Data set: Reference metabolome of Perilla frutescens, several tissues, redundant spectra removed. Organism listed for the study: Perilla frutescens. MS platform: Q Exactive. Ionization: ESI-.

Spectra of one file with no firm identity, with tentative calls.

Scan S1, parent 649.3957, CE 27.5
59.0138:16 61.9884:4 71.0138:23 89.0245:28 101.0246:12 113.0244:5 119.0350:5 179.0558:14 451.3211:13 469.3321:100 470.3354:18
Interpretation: Precursor loses C6H12O6 to 469.3321. Small ions: 119.0350 C4H7O4-, 101.0246 C4H5O3-, 89.0245 C3H5O3-, 71.0138 C3H3O2-, 59.0138 C2H3O2-. Possible markers: 89.0245 (lactate).

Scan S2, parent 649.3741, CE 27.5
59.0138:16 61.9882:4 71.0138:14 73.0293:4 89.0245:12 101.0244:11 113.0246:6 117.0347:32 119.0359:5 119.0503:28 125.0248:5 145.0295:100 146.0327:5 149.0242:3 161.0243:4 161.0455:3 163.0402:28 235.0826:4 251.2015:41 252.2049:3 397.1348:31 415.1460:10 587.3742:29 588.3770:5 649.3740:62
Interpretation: Best ion formula, uncertain: C39H53O8-.
Peak assignments: 649.3740 precursor; 587.3742 C38H51O5-; 251.2015 C16H27O2-; 163.0402 C9H7O3-; 145.0295 C9H5O2-; 125.0248 C6H5O3-; 119.0503 C8H7O-; 119.0359 C4H7O4-; 117.0347 C8H5O-; 113.0246 C5H5O3-; 101.0244 C4H5O3-; 89.0245 C3H5O3-; 71.0138 C3H3O2-; 59.0138 C2H3O2-

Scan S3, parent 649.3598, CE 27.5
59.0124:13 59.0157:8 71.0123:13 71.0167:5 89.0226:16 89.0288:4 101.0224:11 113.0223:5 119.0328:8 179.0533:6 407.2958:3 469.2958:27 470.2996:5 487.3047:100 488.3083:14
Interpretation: Likely formula C35H54O11 ([M-H]-, ion C35H53O11-).
